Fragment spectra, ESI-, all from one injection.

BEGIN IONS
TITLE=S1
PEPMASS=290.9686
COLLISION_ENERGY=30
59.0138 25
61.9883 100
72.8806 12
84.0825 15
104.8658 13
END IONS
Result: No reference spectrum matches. Ranked ion formulas (unconfirmed): C8H5Cl2N4O4- (score 0.21, explains 58%). tR 1148 s.

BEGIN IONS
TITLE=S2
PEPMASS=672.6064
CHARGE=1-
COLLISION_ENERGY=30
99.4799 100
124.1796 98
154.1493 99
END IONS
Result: Composition C41H83ClNO3-; not identified further. Another ion of the same compound would help confirm this. Much of the strong signal is not assigned to this ion. tR 1145 s.

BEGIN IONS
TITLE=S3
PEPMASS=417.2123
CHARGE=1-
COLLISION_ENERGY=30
59.0138 100 C2H3O2-
64.6804 13
65.7594 13
220.8843 11
409.6721 12
END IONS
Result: Tentative composition C20H33O9-. Estimated probability 0.51. The spectrum may be mixed. tR 1148 s.

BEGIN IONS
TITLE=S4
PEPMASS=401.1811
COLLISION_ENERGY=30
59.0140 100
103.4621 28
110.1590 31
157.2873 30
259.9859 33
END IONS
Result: Tentative composition C19H29O9-. This scan alone may not settle the call. Much of the strong signal is not assigned to this ion. The spectrum may be mixed. tR 1144 s.

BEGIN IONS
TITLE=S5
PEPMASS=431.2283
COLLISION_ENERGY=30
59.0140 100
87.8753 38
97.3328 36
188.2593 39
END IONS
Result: Tentative composition C21H35O9-. This scan alone may not settle the call. Much of the strong signal is not assigned to this ion. tR 1144 s.

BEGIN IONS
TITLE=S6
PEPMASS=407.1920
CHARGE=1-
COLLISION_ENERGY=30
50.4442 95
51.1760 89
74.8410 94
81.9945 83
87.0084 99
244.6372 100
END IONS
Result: Tentative composition C18H31O10-. This scan alone may not settle the call. Much of the strong signal is not assigned to this ion. tR 1142 s.

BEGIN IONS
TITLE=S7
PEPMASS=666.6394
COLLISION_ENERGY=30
74.0717 3
76.0775 3 C3H10NO-
100.9335 3
225.2220 3 C15H29O-
258.8938 3
268.2643 3 C17H34NO-
286.2755 8 C17H36NO2-
351.3637 9 C24H47O-
379.3623 4
397.3685 4 C25H49O3-
422.3996 6 C27H52NO2-
648.6357 3
666.6409 100 C42H84NO4- (precursor)
END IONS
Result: A weak lead: Cer 42:0;O3, C42H85NO4, [M-H]-. Estimated probability 0.79. tR 1147 s.

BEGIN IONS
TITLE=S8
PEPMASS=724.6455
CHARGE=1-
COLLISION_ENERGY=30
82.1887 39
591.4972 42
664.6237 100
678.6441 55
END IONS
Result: Tentative composition C44H86NO6-. tR 1142 s.

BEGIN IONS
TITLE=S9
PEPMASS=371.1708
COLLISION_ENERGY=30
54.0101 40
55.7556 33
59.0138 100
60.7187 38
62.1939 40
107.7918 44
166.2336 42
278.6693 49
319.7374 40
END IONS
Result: Tentative composition C18H27O8-. Much of the strong signal is not assigned to this ion. The spectrum may be mixed. tR 1144 s.

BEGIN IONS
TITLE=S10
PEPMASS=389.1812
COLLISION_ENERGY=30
59.0138 100 C2H3O2-
END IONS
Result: Composition C18H29O9-; not identified further. This scan alone may not settle the call. Estimated probability 0.95. The spectrum may be mixed. tR 1144 s.

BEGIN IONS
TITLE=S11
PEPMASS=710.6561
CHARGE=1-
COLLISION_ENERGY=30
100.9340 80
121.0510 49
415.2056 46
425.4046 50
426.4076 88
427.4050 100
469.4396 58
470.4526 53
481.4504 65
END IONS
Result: Tentative composition C44H86NO5-. What was isolated is the M+2 isotope of that ion. tR 1142 s.

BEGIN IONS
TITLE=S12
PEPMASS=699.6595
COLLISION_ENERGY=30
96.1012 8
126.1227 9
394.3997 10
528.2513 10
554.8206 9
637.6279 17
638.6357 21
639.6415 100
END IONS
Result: Reads as inorganic or metal-containing ion. Estimated probability 0.80. The spectrum may be mixed. tR 1145 s.

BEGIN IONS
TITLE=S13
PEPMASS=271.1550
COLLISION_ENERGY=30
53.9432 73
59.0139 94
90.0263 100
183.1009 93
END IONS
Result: Tentative composition C14H23O5-. This scan alone may not settle the call. The spectrum may be mixed. tR 1149 s.

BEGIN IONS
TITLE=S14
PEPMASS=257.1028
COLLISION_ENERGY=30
91.8885 71
119.9482 76
153.0928 100 C9H13O2-
155.0715 98 C8H11O3-
257.1048 89 C12H17O6- (precursor)
END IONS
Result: Tentative composition C12H17O6-. Estimated probability 0.85. The spectrum may be mixed. tR 1143 s.

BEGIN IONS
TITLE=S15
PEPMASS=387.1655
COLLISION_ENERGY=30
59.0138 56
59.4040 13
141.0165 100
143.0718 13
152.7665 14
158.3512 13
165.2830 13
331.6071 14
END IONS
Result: Composition C18H27O9-; not identified further. This scan alone may not settle the call. Much of the strong signal is not assigned to this ion. The spectrum may be mixed. tR 1146 s.

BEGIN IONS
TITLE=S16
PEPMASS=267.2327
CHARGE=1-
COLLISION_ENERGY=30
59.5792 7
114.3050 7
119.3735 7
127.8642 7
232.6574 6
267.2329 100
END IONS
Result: Composition C17H31O2-; not identified further. This scan alone may not settle the call. tR 1143 s.

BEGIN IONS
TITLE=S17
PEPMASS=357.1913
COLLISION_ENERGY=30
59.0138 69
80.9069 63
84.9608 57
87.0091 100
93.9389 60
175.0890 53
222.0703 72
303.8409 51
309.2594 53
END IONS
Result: Composition C18H29O7-; not identified further. This scan alone may not settle the call. Much of the strong signal is not assigned to this ion. The spectrum may be mixed. tR 1144 s.

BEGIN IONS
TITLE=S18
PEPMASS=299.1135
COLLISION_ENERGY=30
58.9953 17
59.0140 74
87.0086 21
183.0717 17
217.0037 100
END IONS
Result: Tentative composition C14H19O7-. This scan alone may not settle the call. The spectrum may be mixed. tR 1147 s.

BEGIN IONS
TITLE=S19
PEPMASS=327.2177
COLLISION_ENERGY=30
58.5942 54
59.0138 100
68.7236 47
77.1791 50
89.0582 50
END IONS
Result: Tentative composition C18H31O5-. This scan alone may not settle the call. The spectrum may be mixed. tR 1147 s.

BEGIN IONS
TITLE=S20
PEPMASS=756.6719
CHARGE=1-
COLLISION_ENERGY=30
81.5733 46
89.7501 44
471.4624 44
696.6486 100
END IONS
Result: Tentative composition C45H90NO7-. This scan alone may not settle the call. tR 1142 s.

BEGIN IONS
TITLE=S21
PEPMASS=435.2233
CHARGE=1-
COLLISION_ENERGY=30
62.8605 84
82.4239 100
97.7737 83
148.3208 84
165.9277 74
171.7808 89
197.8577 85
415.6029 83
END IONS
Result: Tentative composition C20H35O10-. This scan alone may not settle the call. Much of the strong signal is not assigned to this ion. tR 1148 s.

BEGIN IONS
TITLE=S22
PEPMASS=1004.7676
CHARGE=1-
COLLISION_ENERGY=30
255.2319 41 C16H31O2-
277.2165 72 C18H29O2-
281.2484 28 C18H33O2-
303.2327 100 C20H31O2-
406.2752 10 C27H36NO2-
1004.7627 56 C59H107NO9P- (precursor)
END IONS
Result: Tentative composition C59H107NO9P-. Estimated probability 0.54. tR 1145 s.

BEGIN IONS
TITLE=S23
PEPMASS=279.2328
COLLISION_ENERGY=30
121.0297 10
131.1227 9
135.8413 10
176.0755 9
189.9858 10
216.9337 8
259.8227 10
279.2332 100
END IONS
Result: Tentative composition C18H31O2-. Another ion of the same compound would help confirm this. tR 1146 s.

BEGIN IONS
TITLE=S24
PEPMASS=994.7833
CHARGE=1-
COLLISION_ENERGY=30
267.1990 3
267.2330 31 C17H31O2-
279.2335 7 C18H31O2-
281.2086 4
281.2484 100 C18H33O2-
282.2508 6
295.2639 56 C19H35O2-
296.2679 3
378.2392 3
730.5339 2
994.7822 58 C58H109NO9P- (precursor)
END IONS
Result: Tentative composition C58H109NO9P-. Estimated probability 0.64. tR 1145 s.
Structure candidates for C58H110NO9P [M-H]-, most likely first: CCCCCCCC=CCCCCCCCC(=O)OCC(COP(=O)(O)OCCNC(=O)CCCCCCCCCCCCCCCCC)OC(=O)CCCCCCCC=CCCCCCCCC (in silico) 0.11; CCCCCCCC=CCCCCCCCC(=O)OC(COC(=O)CCCCCCCC=CCCCCCCCC)COP(=O)(O)OCCNC(=O)CCCCCCCCCCCCCCCCC (in silico) 0.04; not listed 0.85

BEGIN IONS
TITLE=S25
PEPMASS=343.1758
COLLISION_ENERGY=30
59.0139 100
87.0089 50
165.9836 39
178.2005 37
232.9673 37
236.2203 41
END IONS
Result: Tentative composition C17H27O7-. Much of the strong signal is not assigned to this ion. The spectrum may be mixed. tR 1144 s.

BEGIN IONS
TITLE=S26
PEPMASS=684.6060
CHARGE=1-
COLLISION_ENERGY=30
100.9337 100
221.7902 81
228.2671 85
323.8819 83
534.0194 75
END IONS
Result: Reads as inorganic or metal-containing ion. Estimated probability 0.65. tR 1143 s.

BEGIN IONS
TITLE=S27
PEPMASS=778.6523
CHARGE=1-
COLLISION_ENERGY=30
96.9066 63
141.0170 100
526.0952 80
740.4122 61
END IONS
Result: Composition C45H89NNaO7-; not identified further. Another ion of the same compound would help confirm this. Much of the strong signal is not assigned to this ion. tR 1147 s.

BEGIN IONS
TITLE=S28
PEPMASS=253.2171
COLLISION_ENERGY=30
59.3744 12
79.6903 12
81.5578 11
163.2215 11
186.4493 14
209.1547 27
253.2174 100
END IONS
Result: Composition C16H29O2-; not identified further. This scan alone may not settle the call. tR 1148 s.

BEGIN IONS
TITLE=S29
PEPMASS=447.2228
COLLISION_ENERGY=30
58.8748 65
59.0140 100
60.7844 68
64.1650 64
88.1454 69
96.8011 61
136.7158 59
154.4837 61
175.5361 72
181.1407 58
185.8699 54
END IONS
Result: Tentative composition C21H35O10-. This scan alone may not settle the call. Much of the strong signal is not assigned to this ion. The spectrum may be mixed. tR 1148 s.

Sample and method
Mass spectrometer: Thermo Orbitrap ID-X Tribrid
Run type: pooled QC
Method: negative mode lipidomics, C18
Run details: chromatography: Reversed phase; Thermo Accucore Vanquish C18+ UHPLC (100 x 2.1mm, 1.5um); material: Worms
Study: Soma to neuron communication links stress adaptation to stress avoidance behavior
